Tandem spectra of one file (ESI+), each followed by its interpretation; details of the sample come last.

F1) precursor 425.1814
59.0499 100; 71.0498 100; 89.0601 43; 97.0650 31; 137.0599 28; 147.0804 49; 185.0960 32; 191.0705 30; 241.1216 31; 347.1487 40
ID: Fragments with one fitting formula: 137.0599 C8H9O2+, 97.0650 C6H9O+, 89.0601 C4H9O2+. Often a marker: 89.0601 (polyethylene glycol unit); isomers are possible. Retention time: 2.8 min.

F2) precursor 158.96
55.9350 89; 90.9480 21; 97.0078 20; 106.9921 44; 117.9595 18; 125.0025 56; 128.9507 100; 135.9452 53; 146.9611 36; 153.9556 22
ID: Reads as inorganic or metal-containing ion. Retention time: 3.0 min.

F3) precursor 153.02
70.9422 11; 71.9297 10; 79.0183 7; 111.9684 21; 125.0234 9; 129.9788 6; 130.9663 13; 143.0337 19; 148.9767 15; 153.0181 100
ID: Fragments with one fitting formula: 125.0234 C6H5O3+, 79.0183 C5H3O+. Retention time: 2.9 min.

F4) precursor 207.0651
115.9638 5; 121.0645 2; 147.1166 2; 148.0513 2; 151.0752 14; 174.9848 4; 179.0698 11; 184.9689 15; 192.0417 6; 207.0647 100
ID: Fragments with one fitting formula: 121.0645 C8H9O+. Retention time: 2.9 min.

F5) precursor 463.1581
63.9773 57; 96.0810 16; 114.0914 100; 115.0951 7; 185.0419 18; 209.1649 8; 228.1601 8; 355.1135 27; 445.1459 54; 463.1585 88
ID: Fragments with one fitting formula: 114.0914 C6H12NO+, 96.0810 C6H10N+. Retention time: 2.7 min.

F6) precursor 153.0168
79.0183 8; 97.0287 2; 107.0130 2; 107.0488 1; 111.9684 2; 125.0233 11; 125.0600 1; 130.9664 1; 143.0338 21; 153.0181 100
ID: Fragments with one fitting formula: 125.0233 C6H5O3+, 97.0287 C5H5O2+, 79.0183 C5H3O+. Retention time: 2.8 min.

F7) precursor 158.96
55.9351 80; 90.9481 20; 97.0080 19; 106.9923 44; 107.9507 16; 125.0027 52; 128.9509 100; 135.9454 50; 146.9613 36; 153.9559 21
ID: Reads as inorganic or metal-containing ion. Retention time: 2.7 min.

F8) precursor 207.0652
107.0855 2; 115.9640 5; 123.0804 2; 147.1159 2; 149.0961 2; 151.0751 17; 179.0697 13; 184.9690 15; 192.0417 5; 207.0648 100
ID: No annotation. Retention time: 3.0 min.

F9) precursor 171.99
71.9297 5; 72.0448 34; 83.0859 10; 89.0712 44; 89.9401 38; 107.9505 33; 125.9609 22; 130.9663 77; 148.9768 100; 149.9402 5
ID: Reads as inorganic or metal-containing ion. Retention time: 2.9 min.

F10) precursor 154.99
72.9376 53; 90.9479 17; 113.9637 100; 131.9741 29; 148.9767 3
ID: Reads as inorganic or metal-containing ion. Retention time: 2.9 min.

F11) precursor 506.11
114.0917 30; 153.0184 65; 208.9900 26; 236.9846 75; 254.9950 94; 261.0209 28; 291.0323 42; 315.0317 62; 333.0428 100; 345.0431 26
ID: Fragments with one fitting formula: 114.0917 C6H12NO+. Retention time: 2.8 min.

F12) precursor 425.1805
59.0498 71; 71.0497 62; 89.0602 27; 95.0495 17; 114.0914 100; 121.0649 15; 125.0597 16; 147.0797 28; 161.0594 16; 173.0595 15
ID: Fragments with one fitting formula: 125.0597 C7H9O2+, 121.0649 C8H9O+, 114.0914 C6H12NO+, 95.0495 C6H7O+, 89.0602 C4H9O2+, 71.0497 C4H7O+. Often a marker: 89.0602 (polyethylene glycol unit); isomers are possible. Retention time: 2.8 min.

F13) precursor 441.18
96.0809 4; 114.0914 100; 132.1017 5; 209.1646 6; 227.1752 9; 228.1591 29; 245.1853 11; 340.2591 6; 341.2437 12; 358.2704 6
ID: Fragments with one fitting formula: 114.0914 C6H12NO+. Retention time: 2.7 min.

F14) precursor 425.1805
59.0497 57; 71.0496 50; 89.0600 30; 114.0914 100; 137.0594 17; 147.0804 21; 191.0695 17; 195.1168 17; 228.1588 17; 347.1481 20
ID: Fragments with one fitting formula: 114.0914 C6H12NO+, 89.0600 C4H9O2+, 71.0496 C4H7O+. Often a marker: 89.0600 (polyethylene glycol unit); isomers are possible. Retention time: 2.8 min.

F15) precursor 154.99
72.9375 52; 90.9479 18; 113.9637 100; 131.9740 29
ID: Reads as inorganic or metal-containing ion. Retention time: 2.9 min.

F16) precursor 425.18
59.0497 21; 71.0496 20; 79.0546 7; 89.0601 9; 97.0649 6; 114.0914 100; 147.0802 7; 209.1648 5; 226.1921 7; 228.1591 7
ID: Fragments with one fitting formula: 147.0802 C10H11O+, 114.0914 C6H12NO+, 97.0649 C6H9O+, 89.0601 C4H9O2+, 79.0546 C6H7+, 71.0496 C4H7O+, 59.0497 C3H7O+. Retention time: 2.9 min.

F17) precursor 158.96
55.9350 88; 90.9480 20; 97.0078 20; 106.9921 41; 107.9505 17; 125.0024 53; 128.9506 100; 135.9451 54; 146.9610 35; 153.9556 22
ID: Reads as inorganic or metal-containing ion. Retention time: 2.9 min.

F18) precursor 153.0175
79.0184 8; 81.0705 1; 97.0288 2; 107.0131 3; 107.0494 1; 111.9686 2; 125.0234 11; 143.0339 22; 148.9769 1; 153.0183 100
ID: Fragments with one fitting formula: 125.0234 C6H5O3+, 97.0288 C5H5O2+, 79.0184 C5H3O+. Retention time: 2.7 min.

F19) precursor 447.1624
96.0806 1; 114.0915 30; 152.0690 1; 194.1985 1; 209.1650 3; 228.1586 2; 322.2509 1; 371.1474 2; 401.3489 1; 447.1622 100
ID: Fragments with one fitting formula: 114.0915 C6H12NO+. Retention time: 2.8 min.

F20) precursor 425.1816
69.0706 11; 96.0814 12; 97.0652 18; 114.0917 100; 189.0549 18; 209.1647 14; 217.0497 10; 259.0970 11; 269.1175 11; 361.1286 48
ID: Fragments with one fitting formula: 114.0917 C6H12NO+, 97.0652 C6H9O+, 96.0814 C6H10N+. Retention time: 2.7 min.

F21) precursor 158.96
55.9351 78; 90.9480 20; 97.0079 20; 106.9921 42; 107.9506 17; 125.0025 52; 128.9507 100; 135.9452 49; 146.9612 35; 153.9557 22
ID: Reads as inorganic or metal-containing ion. Retention time: 2.8 min.

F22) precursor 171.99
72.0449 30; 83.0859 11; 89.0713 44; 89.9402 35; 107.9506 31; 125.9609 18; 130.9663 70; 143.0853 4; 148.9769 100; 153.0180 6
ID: Reads as inorganic or metal-containing ion. Retention time: 2.8 min.

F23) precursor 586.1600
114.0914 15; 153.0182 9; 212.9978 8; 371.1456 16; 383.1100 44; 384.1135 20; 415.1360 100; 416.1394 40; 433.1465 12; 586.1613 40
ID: Ion C27H30NaO13+, likely [M+Na]+ of C27H30O13; structure open. The selected precursor is its M+1 isotope peak. Retention time: 2.7 min.

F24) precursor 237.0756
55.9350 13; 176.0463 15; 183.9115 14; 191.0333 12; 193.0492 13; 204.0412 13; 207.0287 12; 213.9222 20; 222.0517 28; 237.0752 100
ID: Not annotated. Retention time: 2.9 min.

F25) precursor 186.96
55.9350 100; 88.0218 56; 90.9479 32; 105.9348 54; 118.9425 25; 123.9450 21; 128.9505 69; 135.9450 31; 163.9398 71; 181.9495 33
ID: Reads as inorganic or metal-containing ion. Retention time: 2.9 min.

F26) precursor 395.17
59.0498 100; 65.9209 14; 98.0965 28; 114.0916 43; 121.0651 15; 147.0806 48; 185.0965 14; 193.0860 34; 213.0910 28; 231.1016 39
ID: Fragments with one fitting formula: 121.0651 C8H9O+, 114.0916 C6H12NO+, 98.0965 C6H12N+. Retention time: 2.8 min.

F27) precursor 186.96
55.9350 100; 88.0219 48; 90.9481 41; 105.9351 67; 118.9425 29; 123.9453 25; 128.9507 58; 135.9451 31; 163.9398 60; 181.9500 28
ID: Reads as inorganic or metal-containing ion. Retention time: 2.9 min.

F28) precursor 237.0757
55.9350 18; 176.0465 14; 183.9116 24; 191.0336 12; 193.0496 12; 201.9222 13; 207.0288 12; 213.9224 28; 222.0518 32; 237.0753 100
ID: Not annotated. Retention time: 3.0 min.

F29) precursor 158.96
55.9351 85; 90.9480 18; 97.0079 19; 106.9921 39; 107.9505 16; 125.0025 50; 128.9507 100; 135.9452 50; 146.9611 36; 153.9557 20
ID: Reads as inorganic or metal-containing ion. Retention time: 2.7 min.

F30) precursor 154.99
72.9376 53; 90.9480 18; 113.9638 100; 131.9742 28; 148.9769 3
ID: Reads as inorganic or metal-containing ion. Retention time: 2.8 min.

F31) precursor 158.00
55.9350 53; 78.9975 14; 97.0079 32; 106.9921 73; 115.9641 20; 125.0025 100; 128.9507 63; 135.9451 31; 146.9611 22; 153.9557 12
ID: Reads as inorganic or metal-containing ion. Retention time: 2.8 min.

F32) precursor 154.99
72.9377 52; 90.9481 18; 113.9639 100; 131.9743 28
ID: Reads as inorganic or metal-containing ion. Retention time: 2.7 min.

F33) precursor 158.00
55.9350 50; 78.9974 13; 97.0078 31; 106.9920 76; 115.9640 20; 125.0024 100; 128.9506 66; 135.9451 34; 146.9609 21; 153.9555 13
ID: Reads as inorganic or metal-containing ion. Retention time: 2.9 min.

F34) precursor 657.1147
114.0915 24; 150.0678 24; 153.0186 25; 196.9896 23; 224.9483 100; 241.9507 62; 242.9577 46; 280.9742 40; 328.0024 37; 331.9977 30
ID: Fragments with one fitting formula: 114.0915 C6H12NO+. Retention time: 2.8 min.

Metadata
Organism or sample type: Euphorbiaceae
Acquired on: Q-Exactive Plus
Preparation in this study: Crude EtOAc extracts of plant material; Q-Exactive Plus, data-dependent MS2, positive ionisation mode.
Material: plant crude extract
Method: Q-Exactive Plus, ddMS2, positive mode
Extract: ethyl acetate
Setting: New Caledonia
Study: New Caledonian Euphorbiaceae part1
Keywords: euphorbiaceae, new-caledonia
MassIVE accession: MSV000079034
